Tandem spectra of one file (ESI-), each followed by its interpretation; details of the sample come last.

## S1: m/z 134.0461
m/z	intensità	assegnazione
80.9638	1
92.0241	5
107.0352	24	C3H7O4- loss of HCN
134.0461	100	C4H8NO4- precursor
Result: Ion formula C4H8NO4-; adduct and structure open. This scan alone may not settle the call. (p = 0.92). RT 12.3 min. Collision energy 30.

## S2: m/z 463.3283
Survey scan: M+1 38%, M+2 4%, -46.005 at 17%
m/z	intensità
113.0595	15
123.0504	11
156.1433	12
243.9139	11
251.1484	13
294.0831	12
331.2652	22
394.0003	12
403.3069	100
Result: Tentative composition C24H47O8-. RT 12.4 min. Collision energy 30.

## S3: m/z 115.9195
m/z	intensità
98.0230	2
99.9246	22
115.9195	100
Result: Likely inorganic or metal-containing ion. (p = 0.80). RT 12.4 min. Collision energy 30.

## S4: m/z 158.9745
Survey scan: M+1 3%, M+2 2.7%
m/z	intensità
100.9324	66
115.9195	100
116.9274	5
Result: Likely inorganic or metal-containing ion. (p = 0.80). RT 12.3 min. Collision energy 30.

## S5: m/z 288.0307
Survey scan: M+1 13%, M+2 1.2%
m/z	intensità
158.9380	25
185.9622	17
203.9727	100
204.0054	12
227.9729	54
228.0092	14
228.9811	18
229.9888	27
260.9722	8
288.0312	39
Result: Likely inorganic or metal-containing ion. (p = 0.80). RT 12.4 min. Collision energy 30.

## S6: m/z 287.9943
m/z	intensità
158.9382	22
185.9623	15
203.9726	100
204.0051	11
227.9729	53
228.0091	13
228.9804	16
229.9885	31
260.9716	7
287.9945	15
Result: Likely inorganic or metal-containing ion. (p = 0.80) The spectrum may be mixed. RT 12.3 min. Collision energy 30.

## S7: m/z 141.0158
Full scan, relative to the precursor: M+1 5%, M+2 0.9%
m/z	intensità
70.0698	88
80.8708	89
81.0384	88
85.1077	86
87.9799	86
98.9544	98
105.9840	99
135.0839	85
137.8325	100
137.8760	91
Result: Likely inorganic or metal-containing ion. (p = 0.65). RT 12.3 min. Collision energy 30.

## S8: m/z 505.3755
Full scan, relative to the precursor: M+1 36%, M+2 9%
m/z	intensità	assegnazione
310.9740	4
313.2581	3
331.2672	8
376.8440	3
445.3534	100	C25H49O6- loss of C2H4O2
Result: Ion formula C27H53O8-; adduct and structure open. This scan alone may not settle the call. (p = 0.94). RT 12.4 min. Collision energy 30.

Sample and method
Species: Homo sapiens
Mass spectrometer: Thermo Q Exactive HF hybrid Orbitrap
Method: reversed phase C18, negative mode
Treatment: fatty acid supplementation
Mass range: lowmz
Material: iPSC-derived cardiomyocytes
Genotype: HADHA mutant
Time: 12 days
Data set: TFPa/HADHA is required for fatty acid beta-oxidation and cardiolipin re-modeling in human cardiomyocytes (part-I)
